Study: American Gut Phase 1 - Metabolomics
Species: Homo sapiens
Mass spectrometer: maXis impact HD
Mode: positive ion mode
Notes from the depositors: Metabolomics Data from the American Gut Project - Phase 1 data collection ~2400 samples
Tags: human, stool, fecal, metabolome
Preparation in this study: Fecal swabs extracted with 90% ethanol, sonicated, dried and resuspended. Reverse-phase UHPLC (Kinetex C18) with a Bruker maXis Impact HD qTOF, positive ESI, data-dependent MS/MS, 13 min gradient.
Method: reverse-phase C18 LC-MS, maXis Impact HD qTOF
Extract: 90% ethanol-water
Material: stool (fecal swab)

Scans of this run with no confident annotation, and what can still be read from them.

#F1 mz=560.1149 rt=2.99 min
over 20%: [200.0378]
up to 20%: [560.1170 [C22H24F2N3O10S+ precursor]; 558.1970; 512.1817; 361.0829; 331.1273; 318.1617; 271.1254; 221.1438; 221.0932; 215.0071; 201.0411; 185.0511; 168.0682 [C5H14NO3S+]; 159.0280; 152.0702 [C8H10NO2+]; 139.0549; 138.0555]
What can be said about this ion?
Likely formula C22H23F2N3O10S ([M+H]+, ion C22H24F2N3O10S+). A better scan would help confirm this.
Chance of each structure for C22H23F2N3O10S [M+H]+: COc1ccnc(CS(=O)c2nc3ccc(OC(F)F)cc3n2C2OC(C(=O)O)C(O)C(O)C2O)c1OC (in silico) 11%; something else 89%

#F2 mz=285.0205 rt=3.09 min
over 20%: [285.0206 [C10H10ClN4O2S+ precursor]; 156.0101 [C6H6NO2S+]]
up to 20%: [283.1333; 234.0969; 203.0796; 195.0583; 177.0578; 157.0129; 146.0388; 137.0366; 132.0143; 130.0176; 123.0770; 120.0492; 110.0640; 108.0437 [C6H6NO+]; 94.0609; 92.0482]
Best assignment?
[M+H]+ of C10H9ClN4O2S; best candidate, uncertain: Sulfaclozine, Nc1ccc(S(=O)(=O)Nc2cncc(Cl)n2)cc1. Likely class: Benzene and substituted derivatives. A better scan would help confirm this.
Chance of each structure for C10H9ClN4O2S [M+H]+: Sulfaclozine, Nc1ccc(S(=O)(=O)Nc2cncc(Cl)n2)cc1 52%; Sulfachloropyridazine, Nc1ccc(S(=O)(=O)Nc2ccc(Cl)nn2)cc1 33%; sulfachlorpyrazine, Nc1ccc(S(=O)(=O)Nc2cnc(Cl)cn2)cc1 3%; something else 12%

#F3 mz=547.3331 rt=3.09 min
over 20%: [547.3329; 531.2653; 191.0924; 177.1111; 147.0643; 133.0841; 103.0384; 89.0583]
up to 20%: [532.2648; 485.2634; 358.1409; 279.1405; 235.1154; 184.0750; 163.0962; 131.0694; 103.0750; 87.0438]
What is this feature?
Ion formula probably C24H51O13+. A better scan would help confirm this.

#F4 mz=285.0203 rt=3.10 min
over 20%: [285.0187 [C10H10ClN4O2S+ precursor]; 156.0115 [C6H6NO2S+]; 108.0429 [C4H4N4+•]]
up to 20%: [272.0373; 262.1062; 261.1559; 248.1016; 247.1032; 234.0948; 233.0785; 227.0694; 181.0601; 168.0588; 158.0066; 157.0110; 130.0598; 130.0137; 92.0490 [C6H6N+]]
Which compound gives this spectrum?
[M+H]+ of C10H9ClN4O2S; best candidate, uncertain: Sulfaclozine, Nc1ccc(S(=O)(=O)Nc2cncc(Cl)n2)cc1. Likely class: Benzene and substituted derivatives. A better scan would help confirm this.
Chance of each structure for C10H9ClN4O2S [M+H]+: Sulfaclozine, Nc1ccc(S(=O)(=O)Nc2cncc(Cl)n2)cc1 52%; Sulfachloropyridazine, Nc1ccc(S(=O)(=O)Nc2ccc(Cl)nn2)cc1 33%; sulfachlorpyrazine, Nc1ccc(S(=O)(=O)Nc2cnc(Cl)cn2)cc1 3%; something else 12%

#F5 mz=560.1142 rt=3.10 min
over 20%: [200.0379]
up to 20%: [547.3308; 362.0894; 361.0849; 326.0554; 257.0130; 230.0450; 202.0284; 201.0417; 185.0504 [C11H6FN2+]; 182.0287; 177.1082 [C9H15F2O+]; 168.0621; 153.0758 [C5H13O5+]; 138.0532; 135.1007; 133.0853 [C6H13O3+]; 89.0586]
Which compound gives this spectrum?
Ion formula probably C22H24F2N3O10S+. A better scan would help confirm this.
Chance of each structure for C22H23F2N3O10S [M+H]+: COc1ccnc(CS(=O)c2nc3ccc(OC(F)F)cc3n2C2OC(C(=O)O)C(O)C(O)C2O)c1OC (in silico) 11%; something else 89%

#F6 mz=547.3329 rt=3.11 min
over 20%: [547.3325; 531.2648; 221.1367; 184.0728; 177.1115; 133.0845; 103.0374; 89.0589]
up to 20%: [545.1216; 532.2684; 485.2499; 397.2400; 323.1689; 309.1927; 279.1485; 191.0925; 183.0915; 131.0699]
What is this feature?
Composition C24H51O13+; not identified further. A better scan would help confirm this.

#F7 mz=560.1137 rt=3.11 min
over 20%: [200.0367; 185.0514; 138.0538 [C7H8NO2+]]
up to 20%: [560.1191 [C22H24F2N3O10S+ precursor]; 547.3283; 519.6661; 518.2934; 384.0846; 202.0325; 201.0320; 182.0319; 177.1091 [C9H15F2O+]; 168.0658; 153.0747; 133.0852 [C6H13O3+]; 103.0383 [C4H7O3+]; 89.0596 [C4H9O2+]; 87.0437 [C4H7O2+]]
Which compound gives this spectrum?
Ion formula probably C22H24F2N3O10S+. A better scan would help confirm this.
Chance of each structure for C22H23F2N3O10S [M+H]+: COc1ccnc(CS(=O)c2nc3ccc(OC(F)F)cc3n2C2OC(C(=O)O)C(O)C(O)C2O)c1OC (in silico) 11%; something else 89%

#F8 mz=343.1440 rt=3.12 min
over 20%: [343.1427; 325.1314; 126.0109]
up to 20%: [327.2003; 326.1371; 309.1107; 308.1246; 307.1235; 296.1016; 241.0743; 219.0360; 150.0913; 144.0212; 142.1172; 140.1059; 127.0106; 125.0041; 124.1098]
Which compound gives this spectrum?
Ion formula probably C22H19N2O2+.
